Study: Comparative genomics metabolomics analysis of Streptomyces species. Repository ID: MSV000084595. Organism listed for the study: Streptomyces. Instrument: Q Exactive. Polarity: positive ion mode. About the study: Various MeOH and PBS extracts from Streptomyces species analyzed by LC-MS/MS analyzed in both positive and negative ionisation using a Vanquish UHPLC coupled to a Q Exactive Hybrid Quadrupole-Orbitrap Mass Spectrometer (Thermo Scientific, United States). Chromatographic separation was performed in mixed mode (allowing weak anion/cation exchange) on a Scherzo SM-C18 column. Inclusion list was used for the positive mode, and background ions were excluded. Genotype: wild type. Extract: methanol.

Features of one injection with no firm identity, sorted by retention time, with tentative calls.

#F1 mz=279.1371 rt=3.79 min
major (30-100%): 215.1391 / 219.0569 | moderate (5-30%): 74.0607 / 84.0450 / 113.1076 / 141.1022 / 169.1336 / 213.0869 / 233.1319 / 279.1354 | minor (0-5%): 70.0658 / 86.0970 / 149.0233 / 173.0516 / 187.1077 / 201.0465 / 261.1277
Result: Tentative composition C11H23N2O4S+. Confidence 0.51.
Annotated peaks: 279.1354 = C11H23N2O4S+ (precursor) | 233.1319 = C10H21N2O2S+ loss of CH2O2 | 215.1391 = C10H19N2O3+ loss of CH4OS | 187.1077 = C8H15N2O3+ loss of C3H8OS | 169.1336 = C9H17N2O+ | 141.1022 = C7H13N2O+ | 113.1076 = C6H13N2+ | 84.0450 = C4H6NO+ | 74.0607 = C3H8NO+ | 70.0658 = C4H8N+

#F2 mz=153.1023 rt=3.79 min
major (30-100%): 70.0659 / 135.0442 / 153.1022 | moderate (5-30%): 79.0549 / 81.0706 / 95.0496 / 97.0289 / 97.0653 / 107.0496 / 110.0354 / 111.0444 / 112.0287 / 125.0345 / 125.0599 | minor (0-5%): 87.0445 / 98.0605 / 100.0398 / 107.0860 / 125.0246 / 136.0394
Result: C8H13N2O+; most likely C8H12N2O as [M+H]+. No structure assigned. Confidence 0.83.
Annotated peaks: 153.1022 = C8H13N2O+ (precursor) | 107.0496 = C7H7O+ loss of CH6N2 | 97.0653 = C6H9O+ loss of C2H4N2 | 95.0496 = C6H7O+ loss of C2H6N2 | 81.0706 = C6H9+ loss of C2H4N2O | 79.0549 = C6H7+ loss of C2H6N2O | 70.0659 = C4H8N+ loss of C4H5NO
Structure candidates for C8H12N2O [M+H]+, most likely first: N-prop-2-ynylpyrrolidine-2-carboxamide, C#CCNC(=O)C1CCCN1: 0.20 | none of these: 0.80

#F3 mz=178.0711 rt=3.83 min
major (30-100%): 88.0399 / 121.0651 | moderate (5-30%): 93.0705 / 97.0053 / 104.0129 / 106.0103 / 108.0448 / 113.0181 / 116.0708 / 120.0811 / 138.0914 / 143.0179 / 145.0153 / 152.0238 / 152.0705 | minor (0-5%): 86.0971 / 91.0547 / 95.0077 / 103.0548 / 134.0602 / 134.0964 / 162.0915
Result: Tentative composition C6H12NO5+. This ion alone may not settle the call. Some main peaks are unassigned, so the spectrum may be mixed.

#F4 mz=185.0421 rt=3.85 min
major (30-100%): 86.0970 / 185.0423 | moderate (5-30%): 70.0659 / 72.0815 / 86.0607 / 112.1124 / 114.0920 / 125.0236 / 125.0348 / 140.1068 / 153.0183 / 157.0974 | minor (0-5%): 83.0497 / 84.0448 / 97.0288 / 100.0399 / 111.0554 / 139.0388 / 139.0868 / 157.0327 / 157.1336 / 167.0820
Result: Low-mass fragments fit 125.0348 C5H5N2O2+, 111.0554 C5H7N2O+, 83.0497 C5H7O+.

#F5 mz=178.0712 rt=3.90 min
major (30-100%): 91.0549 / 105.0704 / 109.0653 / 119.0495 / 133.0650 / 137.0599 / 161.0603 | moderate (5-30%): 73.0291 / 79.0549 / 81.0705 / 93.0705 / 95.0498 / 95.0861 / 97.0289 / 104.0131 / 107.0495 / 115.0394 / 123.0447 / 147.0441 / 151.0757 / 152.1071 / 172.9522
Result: Tentative composition C6H12NO5+. This ion alone may not settle the call. Some main peaks are unassigned, so the spectrum may be mixed.

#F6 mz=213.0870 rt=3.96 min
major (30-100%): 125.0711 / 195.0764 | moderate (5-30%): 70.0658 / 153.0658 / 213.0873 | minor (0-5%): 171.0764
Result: [M+H]+ of C9H12N2O4; a weak lead is O=C(O)CC1NC(=O)C2CCCN2C1=O or something close to it. Class: Carboxylic acids and derivatives. Confidence 0.57.
Annotated peaks: 213.0873 = C9H13N2O4+ (precursor) | 195.0764 = C9H11N2O3+ loss of H2O | 153.0658 = C7H9N2O2+ loss of C2H4O2 | 125.0711 = C6H9N2O+ loss of C3H4O3 | 70.0658 = C4H8N+
Structure candidates for C9H12N2O4 [M+H]+, most likely first: O=C(O)CC1NC(=O)C2CCCN2C1=O: 0.57 | none of these: 0.43

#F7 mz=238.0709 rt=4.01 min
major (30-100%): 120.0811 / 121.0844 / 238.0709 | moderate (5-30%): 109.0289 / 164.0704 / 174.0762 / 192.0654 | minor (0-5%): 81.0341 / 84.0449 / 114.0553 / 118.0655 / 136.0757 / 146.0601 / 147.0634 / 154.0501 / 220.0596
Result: Tentative composition C11H12NO5+.

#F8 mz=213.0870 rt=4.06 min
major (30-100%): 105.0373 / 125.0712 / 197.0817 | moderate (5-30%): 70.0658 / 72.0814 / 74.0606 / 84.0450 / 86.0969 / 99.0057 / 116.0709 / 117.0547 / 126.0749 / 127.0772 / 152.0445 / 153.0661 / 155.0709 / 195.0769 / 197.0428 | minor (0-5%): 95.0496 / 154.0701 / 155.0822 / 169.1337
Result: Tentative composition C9H13N2O4+.

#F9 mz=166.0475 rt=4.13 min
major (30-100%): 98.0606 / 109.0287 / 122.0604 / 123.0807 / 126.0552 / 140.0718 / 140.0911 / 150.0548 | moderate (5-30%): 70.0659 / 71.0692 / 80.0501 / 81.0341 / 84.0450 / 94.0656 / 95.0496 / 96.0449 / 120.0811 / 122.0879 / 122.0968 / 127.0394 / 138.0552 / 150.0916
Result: Ion formula C6H9NNaO3+; adduct and structure open. This ion alone may not settle the call.

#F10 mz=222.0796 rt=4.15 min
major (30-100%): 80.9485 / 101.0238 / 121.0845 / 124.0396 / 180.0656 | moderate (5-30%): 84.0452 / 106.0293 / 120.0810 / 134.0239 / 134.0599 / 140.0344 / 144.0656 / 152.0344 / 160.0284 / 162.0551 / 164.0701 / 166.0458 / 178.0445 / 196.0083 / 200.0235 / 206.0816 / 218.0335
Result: Ion formula C8H16NO4S+; adduct and structure open. A better scan would help confirm this. Some main peaks are unassigned, so the spectrum may be mixed.

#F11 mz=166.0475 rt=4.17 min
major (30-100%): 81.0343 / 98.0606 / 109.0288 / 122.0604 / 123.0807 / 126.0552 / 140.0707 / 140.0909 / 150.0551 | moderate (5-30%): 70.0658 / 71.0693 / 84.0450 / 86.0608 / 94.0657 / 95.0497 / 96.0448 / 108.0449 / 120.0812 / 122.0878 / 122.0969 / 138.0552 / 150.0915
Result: Tentative composition C6H9NNaO3+. This ion alone may not settle the call.

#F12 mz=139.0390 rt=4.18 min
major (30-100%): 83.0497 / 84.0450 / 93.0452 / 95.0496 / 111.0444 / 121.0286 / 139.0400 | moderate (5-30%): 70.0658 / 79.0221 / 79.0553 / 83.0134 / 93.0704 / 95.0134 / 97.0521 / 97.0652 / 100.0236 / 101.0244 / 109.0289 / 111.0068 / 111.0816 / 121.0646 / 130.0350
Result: Precursor loses H2O to 121.0286, CO to 111.0444, CH2O to 109.0289, CO2 to 95.0496. Low-mass fragments fit 111.0444 C6H7O2+, 109.0289 C6H5O2+, 95.0496 C6H7O+, 95.0134 C5H3O2+, 93.0452 C5H5N2+, 83.0497 C5H7O+, 83.0134 C4H3O2+.

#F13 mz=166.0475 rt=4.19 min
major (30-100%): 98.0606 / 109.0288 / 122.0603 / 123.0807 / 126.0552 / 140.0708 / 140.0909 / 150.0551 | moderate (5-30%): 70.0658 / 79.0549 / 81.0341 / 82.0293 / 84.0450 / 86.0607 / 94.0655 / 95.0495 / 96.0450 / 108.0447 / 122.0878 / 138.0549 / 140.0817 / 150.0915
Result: Tentative composition C6H9NNaO3+. This ion alone may not settle the call.

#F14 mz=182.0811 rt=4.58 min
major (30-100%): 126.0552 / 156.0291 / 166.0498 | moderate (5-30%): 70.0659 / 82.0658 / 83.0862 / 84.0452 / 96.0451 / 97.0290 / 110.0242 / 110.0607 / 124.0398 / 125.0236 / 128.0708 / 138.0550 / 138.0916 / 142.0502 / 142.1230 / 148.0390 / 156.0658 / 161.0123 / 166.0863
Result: C9H12NO3+; most likely C9H11NO3 as [M+H]+. No structure assigned. Confidence 0.80.
Annotated peaks: 166.0498 = C8H8NO3+ loss of CH4 | 156.0658 = C7H10NO3+ loss of C2H2 | 148.0390 = C8H6NO2+ loss of CH6O | 142.0502 = C6H8NO3+ loss of C3H4 | 138.0916 = C8H12NO+ loss of CO2 | 138.0550 = C7H8NO2+ loss of C2H4O | 128.0708 = C6H10NO2+ loss of C3H2O | 126.0552 = C6H8NO2+ loss of C3H4O | 125.0236 = C6H5O3+ loss of C3H7N | 124.0398 = C6H6NO2+ loss of C3H6O | 110.0607 = C6H8NO+ loss of C3H4O2 | 110.0242 = C5H4NO2+ loss of C4H8O | 97.0290 = C5H5O2+ loss of C4H7NO | 96.0451 = C5H6NO+ loss of C4H6O2 | 84.0452 = C4H6NO+ loss of C5H6O2 | 83.0862 = C6H11+ loss of C3HNO3 | 82.0658 = C5H8N+ | 70.0659 = C4H8N+

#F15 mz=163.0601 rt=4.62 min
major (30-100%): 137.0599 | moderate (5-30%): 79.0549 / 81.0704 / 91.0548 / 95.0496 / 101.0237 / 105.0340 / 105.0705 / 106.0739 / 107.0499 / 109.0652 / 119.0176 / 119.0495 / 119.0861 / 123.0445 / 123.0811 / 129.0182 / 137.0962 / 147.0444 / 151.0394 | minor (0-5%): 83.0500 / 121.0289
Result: Tentative composition C6H11O5+. A better scan would help confirm this. Some main peaks are unassigned, so the spectrum may be mixed.

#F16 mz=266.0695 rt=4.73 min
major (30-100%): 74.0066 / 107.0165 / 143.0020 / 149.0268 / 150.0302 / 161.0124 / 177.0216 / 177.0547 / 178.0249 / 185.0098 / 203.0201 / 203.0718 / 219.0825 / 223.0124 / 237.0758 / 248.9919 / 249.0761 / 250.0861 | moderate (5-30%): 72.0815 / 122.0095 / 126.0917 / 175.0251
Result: Ion formula C9H16NO6S+; adduct and structure open. A better scan would help confirm this.

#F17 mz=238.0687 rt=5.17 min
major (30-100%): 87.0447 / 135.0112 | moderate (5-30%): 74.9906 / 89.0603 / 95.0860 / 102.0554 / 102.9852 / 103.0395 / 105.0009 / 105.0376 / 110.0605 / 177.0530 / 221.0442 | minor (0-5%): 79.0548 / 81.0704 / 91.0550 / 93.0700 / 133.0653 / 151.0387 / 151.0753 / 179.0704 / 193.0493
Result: Low-mass fragments fit 110.0605 C6H8NO+, 103.0395 C4H7O3+, 102.0554 C4H8NO2+, 89.0603 C4H9O2+, 87.0447 C4H7O2+.

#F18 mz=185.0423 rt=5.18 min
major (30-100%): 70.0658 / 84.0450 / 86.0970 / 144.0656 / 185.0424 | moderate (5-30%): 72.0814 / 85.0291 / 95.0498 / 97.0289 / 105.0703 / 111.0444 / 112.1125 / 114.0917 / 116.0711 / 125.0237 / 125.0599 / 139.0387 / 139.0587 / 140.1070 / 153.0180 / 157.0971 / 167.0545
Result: Low-mass fragments fit 85.0291 C4H5O2+.

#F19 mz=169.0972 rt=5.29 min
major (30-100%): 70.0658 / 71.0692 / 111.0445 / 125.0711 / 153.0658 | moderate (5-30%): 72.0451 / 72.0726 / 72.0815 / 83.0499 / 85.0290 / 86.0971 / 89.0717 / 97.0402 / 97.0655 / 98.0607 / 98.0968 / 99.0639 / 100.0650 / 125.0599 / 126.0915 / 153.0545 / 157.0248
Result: C8H13N2O2+; most likely C8H12N2O2 as [M+H]+. No structure assigned. Confidence 0.79.
Annotated peaks: 153.0658 = C7H9N2O2+ loss of CH4 | 126.0915 = C7H12NO+ loss of HNCO | 125.0711 = C6H9N2O+ loss of C2H4O | 125.0599 = C7H9O2+ loss of CH4N2 | 111.0445 = C6H7O2+ loss of C2H6N2 | 98.0968 = C6H12N+ loss of C2HNO2 | 98.0607 = C5H8NO+ loss of C3H5NO | 97.0655 = C6H9O+ loss of C2H4N2O | 97.0402 = C4H5N2O+ loss of C4H8O | 89.0717 = C3H9N2O+ loss of C5H4O | 86.0971 = C5H12N+ loss of C3HNO2 | 85.0290 = C4H5O2+ loss of C4H8N2 | 83.0499 = C5H7O+ loss of C3H6N2O | 72.0815 = C4H10N+ loss of C4H3NO2 | 72.0451 = C3H6NO+ loss of C5H7NO | 70.0658 = C4H8N+ loss of C4H5NO2
Structure candidates for C8H12N2O2 [M+H]+, most likely first: N-prop-2-enoylpyrrolidine-2-carboxamide, C=CC(=O)NC(=O)C1CCCN1: 0.09 | Cyclo(-Ala-Pro), CC1N=C(O)C2CCCN2C1=O: 0.05 | none of these: 0.86

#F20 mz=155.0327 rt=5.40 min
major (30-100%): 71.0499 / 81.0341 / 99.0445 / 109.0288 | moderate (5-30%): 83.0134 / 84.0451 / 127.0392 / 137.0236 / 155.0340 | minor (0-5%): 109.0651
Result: Precursor loses CO to 127.0392. Low-mass fragments fit 127.0392 C6H7O3+, 109.0288 C6H5O2+, 99.0445 C5H7O2+, 83.0134 C4H3O2+, 81.0341 C5H5O+, 71.0499 C4H7O+.

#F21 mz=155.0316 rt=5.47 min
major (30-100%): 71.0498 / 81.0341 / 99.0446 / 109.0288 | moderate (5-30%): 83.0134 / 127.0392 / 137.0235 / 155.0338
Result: C7H7O4+; most likely C7H6O4 as [M+H]+. No structure assigned. Confidence 0.85.
Annotated peaks: 155.0338 = C7H7O4+ (precursor) | 137.0235 = C7H5O3+ loss of H2O | 127.0392 = C6H7O3+ loss of CO | 109.0288 = C6H5O2+ loss of CH2O2 | 99.0446 = C5H7O2+ loss of C2O2 | 83.0134 = C4H3O2+ loss of C3H4O2 | 81.0341 = C5H5O+ loss of C2H2O3 | 71.0498 = C4H7O+ loss of C3O3

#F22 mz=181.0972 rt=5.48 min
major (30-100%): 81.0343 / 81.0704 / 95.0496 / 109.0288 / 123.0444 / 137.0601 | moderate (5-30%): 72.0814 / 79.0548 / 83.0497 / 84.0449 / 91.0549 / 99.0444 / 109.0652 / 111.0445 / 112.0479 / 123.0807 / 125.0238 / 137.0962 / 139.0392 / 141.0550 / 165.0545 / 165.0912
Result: Tentative composition C9H13N2O2+. Confidence 0.79.
Annotated peaks: 137.0601 = C8H9O2+ loss of CH4N2 | 123.0807 = C8H11O+ loss of CH2N2O | 123.0444 = C7H7O2+ loss of C2H6N2 | 111.0445 = C6H7O2+ loss of C3H6N2 | 109.0652 = C7H9O+ loss of C2H4N2O | 109.0288 = C6H5O2+ loss of C3H8N2 | 99.0444 = C5H7O2+ loss of C4H6N2 | 95.0496 = C6H7O+ loss of C3H6N2O | 91.0549 = C7H7+ loss of C2H6N2O2 | 84.0449 = C4H6NO+ loss of C5H7NO | 83.0497 = C5H7O+ loss of C4H6N2O | 81.0704 = C6H9+ | 81.0343 = C5H5O+ | 79.0548 = C6H7+ | 72.0814 = C4H10N+
